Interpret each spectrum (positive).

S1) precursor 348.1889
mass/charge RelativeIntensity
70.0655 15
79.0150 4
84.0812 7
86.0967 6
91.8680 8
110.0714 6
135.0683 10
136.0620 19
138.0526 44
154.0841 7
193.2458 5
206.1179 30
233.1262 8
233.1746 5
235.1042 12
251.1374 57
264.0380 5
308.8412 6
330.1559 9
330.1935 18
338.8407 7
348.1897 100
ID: Ion formula probably C16H27N3NaO4+. Another ion of the same compound would help confirm this. Confidence 0.62. tR 0.7 min.
Annotated peaks: 70.0655 C4H8N+; 79.0150 C3H4NaO+; 84.0812 C5H10N+; 86.0967 C5H12N+; 110.0714 C5H8N3+; 135.0683 C8H9NO+•; 138.0526 C5H9NNaO2+; 154.0841 C6H13NNaO2+; 206.1179 C12H16NO2+; 233.1262 C11H18N2NaO2+; 233.1746 C12H25O4+; 251.1374 C11H20N2NaO3+ (C5H7NO lost); 348.1897 C16H27N3NaO4+ (precursor)

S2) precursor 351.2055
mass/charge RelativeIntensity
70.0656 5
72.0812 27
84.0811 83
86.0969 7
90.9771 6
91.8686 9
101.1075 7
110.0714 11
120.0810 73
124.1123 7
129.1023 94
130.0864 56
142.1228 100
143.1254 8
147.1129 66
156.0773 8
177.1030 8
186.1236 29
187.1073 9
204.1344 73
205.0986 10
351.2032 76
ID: By mass alone: 147.1129 C6H15N2O2+, 142.1228 C8H16NO+, 130.0864 C6H12NO2+, 129.1023 C6H13N2O+, 124.1123 C8H14N+, 120.0810 C8H10N+, 110.0714 C5H8N3+, 101.1075 C5H13N2+, 86.0969 C5H12N+, 84.0811 C5H10N+, 72.0812 C4H10N+. Commonly read as 120.0810 (phenylalanine immonium), 84.0811 (lysine or pipecolate immonium), though other structures fit. tR 1.2 min.

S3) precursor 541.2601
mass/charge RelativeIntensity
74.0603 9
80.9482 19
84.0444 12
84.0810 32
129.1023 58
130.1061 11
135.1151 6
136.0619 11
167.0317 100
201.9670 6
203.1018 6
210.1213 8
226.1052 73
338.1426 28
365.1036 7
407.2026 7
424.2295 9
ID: By mass alone: 136.0619 C5H6N5+, 129.1023 C6H13N2O+, 84.0810 C5H10N+, 84.0444 C4H6NO+, 74.0603 C3H8NO+. Commonly read as 84.0810 (lysine or pipecolate immonium), though other structures fit. tR 0.3 min.

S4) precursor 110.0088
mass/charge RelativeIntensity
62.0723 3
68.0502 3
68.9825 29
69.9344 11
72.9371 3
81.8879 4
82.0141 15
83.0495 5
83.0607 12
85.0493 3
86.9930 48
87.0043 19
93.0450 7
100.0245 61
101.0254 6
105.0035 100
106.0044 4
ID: Likely magnesium adduct ion: MgC3H4NO2+. Confidence 0.96. tR 0.2 min.

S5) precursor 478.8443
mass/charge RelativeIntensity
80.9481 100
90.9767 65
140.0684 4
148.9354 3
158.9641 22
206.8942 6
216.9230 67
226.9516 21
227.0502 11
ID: Likely inorganic or metal-containing ion. Confidence 0.80. tR 0.3 min.

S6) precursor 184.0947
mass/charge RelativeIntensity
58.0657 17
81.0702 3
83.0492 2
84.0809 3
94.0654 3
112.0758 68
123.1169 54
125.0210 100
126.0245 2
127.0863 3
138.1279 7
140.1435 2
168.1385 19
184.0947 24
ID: Likely formula C7H15NO3 ([M+Na]+, ion C7H15NNaO3+). Another ion of the same compound would help confirm this. Confidence 0.85. tR 0.3 min.
Annotated peaks: 58.0657 C3H8N+; 112.0758 C6H10NO+ (CH5NaO2 lost); 125.0210 C4H6NaO3+ (C3H9N lost); 184.0947 C7H15NNaO3+ (precursor)

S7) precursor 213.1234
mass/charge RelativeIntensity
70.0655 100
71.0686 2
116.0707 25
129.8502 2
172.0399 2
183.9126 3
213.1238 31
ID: [M+H]+ of C10H16N2O3; a weak lead is Pro-Pro, O=C(O)C1CCCN1C(=O)C1CCCN1 or something close to it. Likely class: Carboxylic acids and derivatives. Confidence 0.51. tR 1.5 min.
Structure candidates for C10H16N2O3 [M+H]+, most likely first: 0.43 Pro-Pro, O=C(O)C1CCCN1C(=O)C1CCCN1; 0.57 none of these
Annotated peaks: 70.0655 C4H8N+; 116.0707 C5H10NO2+ (C5H7NO lost); 213.1238 C10H17N2O3+ (precursor)

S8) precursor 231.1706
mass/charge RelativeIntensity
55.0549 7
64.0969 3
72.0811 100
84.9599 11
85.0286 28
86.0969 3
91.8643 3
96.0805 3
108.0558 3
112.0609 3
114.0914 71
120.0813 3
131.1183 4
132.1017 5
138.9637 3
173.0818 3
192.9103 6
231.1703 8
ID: Likely formula C11H22N2O3 ([M+H]+, ion C11H23N2O3+). Confidence 0.89. tR 1.1 min.
Structure candidates for C11H22N2O3 [M+H]+, most likely first: 0.07 Valylleucine, CC(C)CC(NC(=O)C(N)C(C)C)C(=O)O; 0.07 ValylIsoleucine, CCC(C)C(NC(=O)C(N)C(C)C)C(=O)O; 0.86 none of these
Annotated peaks: 55.0549 C4H7+; 72.0811 C4H10N+; 85.0286 C4H5O2+; 114.0914 C6H12NO+; 132.1017 C6H14NO2+ (C5H9NO lost); 231.1703 C11H23N2O3+ (precursor)

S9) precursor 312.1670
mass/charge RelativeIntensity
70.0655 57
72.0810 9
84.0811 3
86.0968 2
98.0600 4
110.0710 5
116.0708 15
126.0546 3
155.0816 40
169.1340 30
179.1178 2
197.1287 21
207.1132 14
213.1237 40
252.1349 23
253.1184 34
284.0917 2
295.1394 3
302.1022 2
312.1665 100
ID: Likely formula C13H21N5O4 ([M+H]+, ion C13H22N5O4+). Confidence 0.87. tR 0.7 min.
Annotated peaks: 70.0655 C4H8N+; 72.0810 C4H10N+; 84.0811 C5H10N+; 86.0968 C5H12N+; 98.0600 C5H8NO+; 110.0710 C5H8N3+; 116.0708 C5H10NO2+; 126.0546 C6H8NO2+; 155.0816 C7H11N2O2+; 169.1340 C9H17N2O+; 179.1178 C10H15N2O+; 197.1287 C10H17N2O2+; 207.1132 C11H15N2O2+; 213.1237 C10H17N2O3+ (C3H5N3O lost); 252.1349 C12H18N3O3+ (CH4N2O lost); 253.1184 C12H17N2O4+ (CH5N3 lost); 312.1665 C13H22N5O4+ (precursor)

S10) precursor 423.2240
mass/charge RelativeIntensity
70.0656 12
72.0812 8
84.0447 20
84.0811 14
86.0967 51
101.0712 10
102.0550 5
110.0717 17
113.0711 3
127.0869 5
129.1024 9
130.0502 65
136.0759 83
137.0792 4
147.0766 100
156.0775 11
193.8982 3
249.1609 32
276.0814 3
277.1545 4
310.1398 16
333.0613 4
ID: [M+H]+ of C20H30N4O6; a weak lead is Tyr-Leu-Gln, CC(C)CC(NC(=O)C(N)Cc1ccc(O)cc1)C(=O)NC(CCC(N)=O)C(=O)O or something close to it. Likely class: Polypeptides. Confidence 0.52. tR 0.7 min.
Annotated peaks: 70.0656 C4H8N+; 72.0812 C4H10N+; 84.0447 C4H6NO+; 84.0811 C5H10N+; 86.0967 C5H12N+; 101.0712 C4H9N2O+; 102.0550 C4H8NO2+; 110.0717 C5H8N3+; 127.0869 C6H11N2O+; 129.1024 C6H13N2O+; 130.0502 C5H8NO3+; 136.0759 C8H10NO+; 147.0766 C5H11N2O3+; 156.0775 C6H10N3O2+; 249.1609 C14H21N2O2+; 277.1545 C15H21N2O3+; 310.1398 C14H20N3O5+

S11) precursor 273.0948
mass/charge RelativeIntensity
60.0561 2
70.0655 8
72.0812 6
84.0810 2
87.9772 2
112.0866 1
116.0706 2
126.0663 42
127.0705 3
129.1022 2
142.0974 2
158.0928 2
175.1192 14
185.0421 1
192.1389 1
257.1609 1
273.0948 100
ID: By mass alone: 158.0928 C6H12N3O2+, 142.0974 C6H12N3O+, 126.0663 C5H8N3O+, 84.0810 C5H10N+, 72.0812 C4H10N+, 70.0655 C4H8N+. Commonly read as 70.0655 (proline immonium), though other structures fit. tR 0.4 min.

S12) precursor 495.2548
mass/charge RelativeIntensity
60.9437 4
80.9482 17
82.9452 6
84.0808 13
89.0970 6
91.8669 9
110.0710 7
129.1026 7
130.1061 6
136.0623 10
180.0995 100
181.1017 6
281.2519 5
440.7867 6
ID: By mass alone: 136.0623 C5H6N5+, 129.1026 C6H13N2O+, 110.0710 C5H8N3+, 84.0808 C5H10N+. tR 0.4 min.

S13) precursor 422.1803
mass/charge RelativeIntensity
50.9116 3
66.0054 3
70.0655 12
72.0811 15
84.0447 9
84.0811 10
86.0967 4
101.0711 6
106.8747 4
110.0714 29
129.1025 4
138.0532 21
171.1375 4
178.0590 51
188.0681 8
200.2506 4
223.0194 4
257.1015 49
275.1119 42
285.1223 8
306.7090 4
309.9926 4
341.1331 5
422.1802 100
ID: Likely NC(Cc1cnc[nH]1)C(=O)N1CCCC1C(=O)NC(Cc1ccccc1)C(=O)O or a close isomer (C20H25N5O4, [M+Na]+). Likely class: Polypeptides. Another ion of the same compound would help confirm this. Confidence 0.72. tR 0.9 min.
Annotated peaks: 70.0655 C4H8N+; 72.0811 C4H10N+; 84.0447 C4H6NO+; 84.0811 C5H10N+; 86.0967 C5H12N+; 101.0711 C4H9N2O+; 110.0714 C5H8N3+; 129.1025 C6H13N2O+; 138.0532 C5H9NNaO2+; 171.1375 C10H19O2+; 178.0590 C6H9N3NaO2+; 188.0681 C9H11NNaO2+; 257.1015 C11H14N4NaO2+; 275.1119 C11H16N4NaO3+; 422.1802 C20H25N5NaO4+ (precursor)

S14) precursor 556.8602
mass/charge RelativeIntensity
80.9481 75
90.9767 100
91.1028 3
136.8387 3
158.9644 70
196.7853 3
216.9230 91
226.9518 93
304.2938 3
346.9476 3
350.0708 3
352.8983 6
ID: Likely inorganic or metal-containing ion. Confidence 0.80. tR 0.3 min.

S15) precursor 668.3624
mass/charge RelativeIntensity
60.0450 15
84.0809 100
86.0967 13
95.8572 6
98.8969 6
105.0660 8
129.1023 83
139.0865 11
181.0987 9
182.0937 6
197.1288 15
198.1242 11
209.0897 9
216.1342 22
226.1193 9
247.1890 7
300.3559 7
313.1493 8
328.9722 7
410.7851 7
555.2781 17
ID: By mass alone: 139.0865 C7H11N2O+, 129.1023 C6H13N2O+, 105.0660 C3H9N2O2+, 86.0967 C5H12N+, 84.0809 C5H10N+. Commonly read as 84.0809 (lysine or pipecolate immonium), though other structures fit. tR 1.4 min.

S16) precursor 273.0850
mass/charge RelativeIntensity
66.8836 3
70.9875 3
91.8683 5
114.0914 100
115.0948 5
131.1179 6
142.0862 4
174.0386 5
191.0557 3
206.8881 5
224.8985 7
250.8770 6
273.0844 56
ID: Likely formula C12H14N2O4 ([M+Na]+, ion C12H14N2NaO4+). Another ion of the same compound would help confirm this. Confidence 0.80. tR 1.4 min.
Annotated peaks: 114.0914 C6H12NO+; 142.0862 C7H12NO2+; 273.0844 C12H14N2NaO4+ (precursor)

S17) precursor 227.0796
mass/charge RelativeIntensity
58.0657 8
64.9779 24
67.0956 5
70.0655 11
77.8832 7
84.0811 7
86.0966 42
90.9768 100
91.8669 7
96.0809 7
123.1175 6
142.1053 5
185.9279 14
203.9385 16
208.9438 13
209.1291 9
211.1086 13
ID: The ion is C11H12N2NaO2+. Another ion of the same compound would help confirm this. Some main peaks are unassigned, so the spectrum may be mixed. tR 0.9 min.

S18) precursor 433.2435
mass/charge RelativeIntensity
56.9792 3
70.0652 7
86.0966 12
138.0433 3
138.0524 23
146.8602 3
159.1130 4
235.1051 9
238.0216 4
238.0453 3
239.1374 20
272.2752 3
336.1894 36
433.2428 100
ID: [M+Na]+ of C20H34N4O5; a weak lead is CC(C)C(N)C(=O)NC(C(=O)N1CCCC1C(=O)N1CCCC1C(=O)O)C(C)C or something close to it. Confidence 0.63. tR 1.4 min.
Structure candidates for C20H34N4O5 [M+Na]+, most likely first: 0.63 CC(C)C(N)C(=O)NC(C(=O)N1CCCC1C(=O)N1CCCC1C(=O)O)C(C)C; 0.37 none of these
Annotated peaks: 70.0652 C4H8N+; 86.0966 C5H12N+; 138.0524 C5H9NNaO2+; 159.1130 C7H15N2O2+; 235.1051 C10H16N2NaO3+; 238.0453 C9H8N3O5+; 239.1374 C10H20N2NaO3+; 336.1894 C15H27N3NaO4+ (C5H7NO lost); 433.2428 C20H34N4NaO5+ (precursor)

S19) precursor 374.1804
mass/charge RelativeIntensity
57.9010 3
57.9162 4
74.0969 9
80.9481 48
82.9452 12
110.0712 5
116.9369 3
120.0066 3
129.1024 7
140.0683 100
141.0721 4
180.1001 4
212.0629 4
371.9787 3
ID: By mass alone: 129.1024 C6H13N2O+, 74.0969 C4H12N+. tR 0.3 min.

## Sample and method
Organism: Pseudomonas psychrophila
Mass spectrometer: Q Exactive
Preparation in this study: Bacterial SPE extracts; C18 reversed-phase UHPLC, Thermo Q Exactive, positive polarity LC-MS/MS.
Run details: method: C18 RP, positive, Q Exactive
Data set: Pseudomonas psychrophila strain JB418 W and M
